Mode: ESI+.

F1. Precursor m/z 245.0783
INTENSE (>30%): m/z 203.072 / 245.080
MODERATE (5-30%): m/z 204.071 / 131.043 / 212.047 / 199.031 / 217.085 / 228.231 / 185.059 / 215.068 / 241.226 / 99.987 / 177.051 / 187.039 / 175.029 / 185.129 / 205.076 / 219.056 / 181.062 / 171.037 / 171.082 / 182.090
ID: Best ion formula, uncertain: C14H13O4+. May be an in-source fragment. Much of the strong signal is not assigned to this ion. tR 352 s.

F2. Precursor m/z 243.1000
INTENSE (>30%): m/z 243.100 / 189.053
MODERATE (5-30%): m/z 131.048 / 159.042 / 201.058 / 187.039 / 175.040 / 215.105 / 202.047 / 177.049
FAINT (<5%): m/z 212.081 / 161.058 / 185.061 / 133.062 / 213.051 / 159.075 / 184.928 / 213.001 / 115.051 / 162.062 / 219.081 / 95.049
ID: Ion formula C15H15O3+; adduct and structure open. A better scan would help confirm this. Confidence 0.91. tR 383 s.
Chance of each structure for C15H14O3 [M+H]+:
- 12% C=C(C)C1Cc2c(ccc3c(=O)cc(C)oc23)O1
- 7% C=C(C)C1Cc2c(ccc3oc(C)cc(=O)c23)O1
- 7% C=C(C)C1Cc2cc3oc(C)cc(=O)c3cc2O1
- 5% C=C(C)C1Cc2ccc3oc(C)cc(=O)c3c2O1
- 69% something else
Peaks:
- 243.100 C15H15O3+ precursor
- 215.105 C14H15O2+ loss of CO
- 189.053 C11H9O3+ loss of C4H6
- 187.039 C11H7O3+ loss of C4H8
- 161.058 C10H9O2+ loss of C5H6O
- 159.042 C10H7O2+ loss of C5H8O
- 131.048 C9H7O+
- 95.049 C6H7O+

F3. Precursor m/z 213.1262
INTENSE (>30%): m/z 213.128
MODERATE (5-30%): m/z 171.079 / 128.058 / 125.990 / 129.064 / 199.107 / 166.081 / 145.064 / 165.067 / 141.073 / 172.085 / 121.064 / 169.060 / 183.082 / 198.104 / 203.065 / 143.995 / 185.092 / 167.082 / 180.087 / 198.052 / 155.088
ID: Ion formula C15H17O+; adduct and structure open. tR 361 s.

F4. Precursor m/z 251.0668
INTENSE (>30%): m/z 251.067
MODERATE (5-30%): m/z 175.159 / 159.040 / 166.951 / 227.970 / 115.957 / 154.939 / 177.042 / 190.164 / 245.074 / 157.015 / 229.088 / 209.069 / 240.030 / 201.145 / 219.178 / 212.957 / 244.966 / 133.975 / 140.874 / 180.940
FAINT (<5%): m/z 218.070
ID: Ion formula C14H12NaO3+; adduct and structure open. This ion alone may not settle the call. tR 358 s.

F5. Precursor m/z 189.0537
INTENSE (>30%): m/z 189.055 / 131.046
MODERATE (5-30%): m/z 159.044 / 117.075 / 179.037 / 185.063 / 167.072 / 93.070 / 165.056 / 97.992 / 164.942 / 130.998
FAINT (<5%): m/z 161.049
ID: Best ion formula, uncertain: C11H9O3+. tR 378 s.

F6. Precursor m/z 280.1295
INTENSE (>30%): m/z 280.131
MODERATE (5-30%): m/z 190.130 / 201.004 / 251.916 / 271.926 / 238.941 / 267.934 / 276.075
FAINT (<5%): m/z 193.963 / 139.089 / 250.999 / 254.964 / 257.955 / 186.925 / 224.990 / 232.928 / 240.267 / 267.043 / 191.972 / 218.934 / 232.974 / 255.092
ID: Ion formula C16H19NNaO2+; adduct and structure open. This ion alone may not settle the call. tR 376 s.

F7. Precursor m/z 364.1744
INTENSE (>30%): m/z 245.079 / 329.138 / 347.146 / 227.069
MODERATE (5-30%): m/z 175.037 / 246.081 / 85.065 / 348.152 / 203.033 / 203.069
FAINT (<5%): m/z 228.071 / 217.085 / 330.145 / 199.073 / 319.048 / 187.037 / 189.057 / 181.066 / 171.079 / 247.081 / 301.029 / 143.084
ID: Tentatively CC(C)CC(=O)OC1C(O)c2c(ccc3ccc(=O)oc23)OC1(C)C or a related isomer (C19H22O6, [M+NH4]+). Confidence 0.51. tR 355 s.
Chance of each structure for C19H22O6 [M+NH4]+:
- 34% CC(C)CC(=O)OC1C(O)c2c(ccc3ccc(=O)oc23)OC1(C)C
- 8% CC(C)CC(=O)OC1c2c(ccc3ccc(=O)oc23)OC(C)(C)C1O
- 6% CCC(C)C(=O)OC1C(O)c2c(ccc3ccc(=O)oc23)OC1(C)C
- 3% CCC(C)C(=O)OC1c2c(ccc3ccc(=O)oc23)OC(C)(C)C1O
- 49% something else
Peaks:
- 347.146 C19H23O6+ loss of NH3
- 329.138 C19H21O5+ loss of H2O + NH3
- 245.079 C14H13O4+
- 217.085 C13H13O3+
- 203.069 C12H11O3+
- 203.033 C11H7O4+
- 199.073 C13H11O2+
- 175.037 C10H7O3+
- 85.065 C5H9O+

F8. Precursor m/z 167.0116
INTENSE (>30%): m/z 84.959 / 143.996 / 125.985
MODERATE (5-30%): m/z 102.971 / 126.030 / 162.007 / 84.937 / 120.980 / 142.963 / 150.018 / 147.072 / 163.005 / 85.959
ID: Reads as inorganic or metal-containing ion. Confidence 0.80. tR 388 s.

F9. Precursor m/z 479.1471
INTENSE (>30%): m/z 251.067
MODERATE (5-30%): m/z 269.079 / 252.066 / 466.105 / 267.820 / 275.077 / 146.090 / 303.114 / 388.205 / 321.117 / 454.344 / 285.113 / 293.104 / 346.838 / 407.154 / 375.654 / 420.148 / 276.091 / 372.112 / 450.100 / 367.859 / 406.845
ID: Ion formula C28H24NaO6+; adduct and structure open. A better scan would help confirm this. Confidence 0.93. tR 361 s.
Peaks:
- 285.113 C17H17O4+
- 269.079 C16H13O4+

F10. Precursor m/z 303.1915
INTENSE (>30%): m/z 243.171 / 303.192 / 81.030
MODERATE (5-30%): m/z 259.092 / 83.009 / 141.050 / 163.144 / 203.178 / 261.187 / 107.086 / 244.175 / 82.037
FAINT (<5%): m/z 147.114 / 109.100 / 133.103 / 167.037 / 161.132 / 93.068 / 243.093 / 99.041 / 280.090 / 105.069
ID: C17H28NaO3+; most likely C17H28O3 as [M+Na]+. No structure assigned. Confidence 0.81. tR 369 s.
Peaks:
- 303.192 C17H28NaO3+ precursor
- 203.178 C15H23+
- 107.086 C8H11+
- 83.009 C2H4NaO2+
- 81.030 C3H6NaO+

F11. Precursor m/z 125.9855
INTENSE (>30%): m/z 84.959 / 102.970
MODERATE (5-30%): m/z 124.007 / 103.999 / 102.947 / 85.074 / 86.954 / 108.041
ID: Probably not a sample metabolite as such: calcium adduct ion, CaC3H4NO2+. Confidence 0.65. tR 383 s.

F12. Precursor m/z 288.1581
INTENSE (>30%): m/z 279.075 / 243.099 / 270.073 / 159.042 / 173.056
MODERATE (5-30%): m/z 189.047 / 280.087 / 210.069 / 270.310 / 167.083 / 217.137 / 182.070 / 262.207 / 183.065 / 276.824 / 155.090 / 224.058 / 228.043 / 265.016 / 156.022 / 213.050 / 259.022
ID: Best ion formula, uncertain: C17H22NO3+. tR 366 s.

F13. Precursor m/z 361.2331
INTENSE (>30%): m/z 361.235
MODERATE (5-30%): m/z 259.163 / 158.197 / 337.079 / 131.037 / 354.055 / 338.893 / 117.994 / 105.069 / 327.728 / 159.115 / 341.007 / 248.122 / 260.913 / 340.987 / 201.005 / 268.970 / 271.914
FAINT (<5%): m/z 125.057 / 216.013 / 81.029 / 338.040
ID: Best ion formula, uncertain: C20H34NaO4+. tR 391 s.

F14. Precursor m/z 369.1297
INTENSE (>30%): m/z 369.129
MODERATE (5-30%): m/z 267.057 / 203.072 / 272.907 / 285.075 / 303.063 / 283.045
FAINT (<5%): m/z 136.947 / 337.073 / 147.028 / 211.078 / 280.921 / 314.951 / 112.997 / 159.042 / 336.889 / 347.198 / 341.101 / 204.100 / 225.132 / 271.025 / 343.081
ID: Best ion formula, uncertain: C19H22NaO6+. A better scan would help confirm this. tR 351 s.

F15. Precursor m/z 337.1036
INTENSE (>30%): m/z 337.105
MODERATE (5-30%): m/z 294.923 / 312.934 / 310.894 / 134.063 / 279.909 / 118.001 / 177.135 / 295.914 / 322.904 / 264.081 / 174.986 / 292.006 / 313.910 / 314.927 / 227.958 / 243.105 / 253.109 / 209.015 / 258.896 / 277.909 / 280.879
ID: Best ion formula, uncertain: C18H18NaO5+. This ion alone may not settle the call. tR 386 s.

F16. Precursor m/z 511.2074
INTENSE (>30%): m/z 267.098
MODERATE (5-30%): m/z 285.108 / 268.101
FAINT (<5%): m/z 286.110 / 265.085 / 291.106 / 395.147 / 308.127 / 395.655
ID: Best ion formula, uncertain: C30H32NaO6+. Confidence 0.67. tR 398 s.

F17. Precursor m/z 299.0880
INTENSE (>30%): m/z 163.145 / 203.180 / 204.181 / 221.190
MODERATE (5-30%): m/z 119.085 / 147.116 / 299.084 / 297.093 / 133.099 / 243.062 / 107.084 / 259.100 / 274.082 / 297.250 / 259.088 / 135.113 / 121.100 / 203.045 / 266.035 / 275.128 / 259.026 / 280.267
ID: Best ion formula, uncertain: C15H16NaO5+. A better scan would help confirm this. Much of the strong signal is not assigned to this ion. tR 369 s.

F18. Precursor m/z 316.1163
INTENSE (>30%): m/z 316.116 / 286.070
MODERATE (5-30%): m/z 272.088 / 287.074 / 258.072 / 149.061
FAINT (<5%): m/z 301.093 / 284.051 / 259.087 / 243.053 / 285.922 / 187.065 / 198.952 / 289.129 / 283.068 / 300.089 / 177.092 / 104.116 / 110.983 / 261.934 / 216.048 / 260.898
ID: C17H18NO5+; most likely C17H17NO5 as [M+H]+. No structure assigned. A better scan would help confirm this. Confidence 0.84. tR 360 s.
Peaks:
- 316.116 C17H18NO5+ precursor
- 286.070 C15H12NO5+ loss of C2H6
- 272.088 C15H14NO4+ loss of C2H4O

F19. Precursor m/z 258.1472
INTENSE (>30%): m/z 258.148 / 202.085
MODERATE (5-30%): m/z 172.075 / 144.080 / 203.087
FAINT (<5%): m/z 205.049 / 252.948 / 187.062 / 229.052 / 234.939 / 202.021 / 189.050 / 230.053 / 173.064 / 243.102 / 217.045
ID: C16H20NO2+; most likely C16H19NO2 as [M+H]+. No structure assigned. Class: Quinolines and derivatives. Confidence 0.84. tR 377 s.
Chance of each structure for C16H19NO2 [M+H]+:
- 31% 4-methoxy-1-methyl-3-(3-methylbut-2-enyl)quinolin-2-one, COc1c(CC=C(C)C)c(=O)n(C)c2ccccc12
- 69% something else
Peaks:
- 258.148 C16H20NO2+ precursor
- 202.085 C12H12NO2+ loss of C4H8
- 172.075 C11H10NO+ loss of C5H10O
- 144.080 C10H10N+

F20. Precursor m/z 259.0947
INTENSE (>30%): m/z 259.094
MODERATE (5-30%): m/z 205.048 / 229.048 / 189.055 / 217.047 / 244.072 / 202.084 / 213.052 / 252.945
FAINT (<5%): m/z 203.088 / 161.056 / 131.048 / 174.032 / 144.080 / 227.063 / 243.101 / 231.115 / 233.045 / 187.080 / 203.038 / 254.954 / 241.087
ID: C15H15O4+; most likely C15H14O4 as [M+H]+. No structure assigned. Confidence 0.85. tR 380 s.
Chance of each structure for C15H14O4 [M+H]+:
- 43% Ptaeroxylin, CC1=CCc2c(cc3oc(C)cc(=O)c3c2O)OC1
- 11% CC1=CCc2c(cc(O)c3c(=O)cc(C)oc23)OC1
- 46% something else
Peaks:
- 259.094 C15H15O4+ precursor
- 229.048 C13H9O4+ loss of C2H6
- 217.047 C12H9O4+ loss of C3H6
- 213.052 C13H9O3+ loss of C2H6O
- 205.048 C11H9O4+ loss of C4H6
- 131.048 C9H7O+

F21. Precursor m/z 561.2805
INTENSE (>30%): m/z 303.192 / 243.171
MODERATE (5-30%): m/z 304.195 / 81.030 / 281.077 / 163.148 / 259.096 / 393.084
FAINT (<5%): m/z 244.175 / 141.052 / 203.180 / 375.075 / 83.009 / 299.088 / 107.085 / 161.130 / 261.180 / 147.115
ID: Best ion formula, uncertain: C32H42NaO7+. Confidence 0.53. tR 369 s.
Peaks:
- 259.096 C15H15O4+
- 163.148 C12H19+
- 81.030 C3H6NaO+

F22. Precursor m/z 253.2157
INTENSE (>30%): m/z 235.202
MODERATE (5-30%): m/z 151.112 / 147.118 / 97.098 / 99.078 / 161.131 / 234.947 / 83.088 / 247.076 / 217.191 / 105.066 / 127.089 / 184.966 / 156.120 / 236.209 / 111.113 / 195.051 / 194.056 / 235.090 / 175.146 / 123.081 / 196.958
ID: Best ion formula, uncertain: C16H29O2+. Much of the strong signal is not assigned to this ion. tR 395 s.

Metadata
Organism or sample type: Citrus sinensis
Mass spectrometer: maXis 4G
Study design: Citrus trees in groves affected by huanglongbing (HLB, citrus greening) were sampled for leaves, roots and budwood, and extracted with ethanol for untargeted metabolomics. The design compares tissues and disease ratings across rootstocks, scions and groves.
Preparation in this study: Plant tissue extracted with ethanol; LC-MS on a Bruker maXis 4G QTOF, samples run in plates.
Hlb disease rating: 5
Material: Leaf
Strain: Valencia
Genotype: rootstock: Swingle
Project: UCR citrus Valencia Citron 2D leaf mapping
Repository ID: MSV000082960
